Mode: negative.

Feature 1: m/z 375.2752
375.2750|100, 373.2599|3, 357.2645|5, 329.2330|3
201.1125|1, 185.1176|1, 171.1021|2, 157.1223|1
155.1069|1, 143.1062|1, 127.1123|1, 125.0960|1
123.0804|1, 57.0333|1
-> Mass differences fit H2O to 357.2645, C2H6O to 329.2330. Fragments: 357.2645 C20H37O5-, 329.2330 C18H33O5-, 201.1125 C10H17O4-, 171.1021 C9H15O3-, 155.1069 C9H15O2-, 127.1123 C8H15O-. Tentatively 9,10,12,13-tetrahydroxyicosanoic acid, CCCCCCCC(O)C(O)CC(O)C(O)CCCCCCCC(=O)O or a related isomer (C20H40O6, [M-H]-). Likely class: Fatty Acyls. Energy setting: 27.5.
Possible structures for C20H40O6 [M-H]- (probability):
9,10,12,13-tetrahydroxyicosanoic acid, CCCCCCCC(O)C(O)CC(O)C(O)CCCCCCCC(=O)O: 0.34
other: 0.66

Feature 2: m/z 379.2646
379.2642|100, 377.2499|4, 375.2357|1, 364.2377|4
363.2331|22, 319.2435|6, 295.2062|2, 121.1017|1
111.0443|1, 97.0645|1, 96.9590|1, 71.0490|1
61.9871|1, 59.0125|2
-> Mass differences fit C2H4O2 to 319.2435. Peaks explained: 363.2331 C25H31O2-, 319.2435 C24H31-. Ion formula probably C26H35O2-. Energy setting: 27.5.

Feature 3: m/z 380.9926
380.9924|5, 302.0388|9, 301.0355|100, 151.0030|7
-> Mass differences fit SO3 to 301.0355. Tentatively quercetin 3'-sulfate, O=c1c(O)c(-c2ccc(O)c(OS(=O)(=O)O)c2)oc2cc(O)cc(O)c12 or a related isomer (C15H10O10S, [M-H]-). Likely class: Flavonoids. Energy setting: 27.5.
Possible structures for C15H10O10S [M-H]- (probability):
Quercetin 3-O-sulfate, O=c1c(OS(=O)(=O)O)c(-c2ccc(O)c(O)c2)oc2cc(O)cc(O)c12: 0.30
quercetin 3'-sulfate, O=c1c(O)c(-c2ccc(O)c(OS(=O)(=O)O)c2)oc2cc(O)cc(O)c12: 0.19
O=c1c(O)c(-c2ccc(OS(=O)(=O)O)c(O)c2)oc2cc(O)cc(O)c12: 0.11
other: 0.40

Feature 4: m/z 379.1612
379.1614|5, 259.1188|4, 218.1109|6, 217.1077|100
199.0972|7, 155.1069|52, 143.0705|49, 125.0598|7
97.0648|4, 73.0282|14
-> Mass differences fit C6H10O5 to 217.1077. Ranked ion formulas (unconfirmed): C17H23N4O6- 0.12. Energy setting: 27.5.

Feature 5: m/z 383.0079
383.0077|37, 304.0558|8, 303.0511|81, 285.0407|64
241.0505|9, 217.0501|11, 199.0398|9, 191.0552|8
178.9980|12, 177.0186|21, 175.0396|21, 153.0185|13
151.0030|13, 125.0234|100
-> Mass differences fit SO3 to 303.0511. Main product ions: 303.0511 C15H11O7-, 285.0407 C15H9O6-, 177.0186 C9H5O4-, 175.0396 C10H7O3-. Likely formula C15H12O10S ([M-H]-, ion C15H11O10S-). Likely class: Flavonoids. Energy setting: 27.5.

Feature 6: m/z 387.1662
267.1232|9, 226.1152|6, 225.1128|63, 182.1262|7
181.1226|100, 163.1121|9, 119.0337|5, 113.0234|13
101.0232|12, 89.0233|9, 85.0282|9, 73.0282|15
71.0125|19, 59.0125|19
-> Mass differences fit C6H10O5 to 225.1128. Main product ions: 225.1128 C12H17O4-, 181.1226 C11H17O2-. Likely formula C18H28O9 ([M-H]-, ion C18H27O9-). Energy setting: 27.5.

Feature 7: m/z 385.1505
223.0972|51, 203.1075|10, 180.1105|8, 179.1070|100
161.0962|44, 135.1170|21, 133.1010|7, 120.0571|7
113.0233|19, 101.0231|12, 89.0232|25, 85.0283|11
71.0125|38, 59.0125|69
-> Mass differences fit C6H10O5 to 223.0972. Fragments with one fitting formula: 120.0571 C6H6N3-. Energy setting: 27.5.

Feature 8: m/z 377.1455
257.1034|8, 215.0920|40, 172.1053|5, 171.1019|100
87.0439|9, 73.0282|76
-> Mass differences fit C6H10O5 to 215.0920. Ranked ion formulas (unconfirmed): C17H21N4O6- 0.10. Energy setting: 27.5.

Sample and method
Species named by the depositors: Kadsura longipedunculata
Acquired on: Q Exactive
Project: Reference metabolome of Kadsura longipedunculata, several tissues, redundant spectra removed
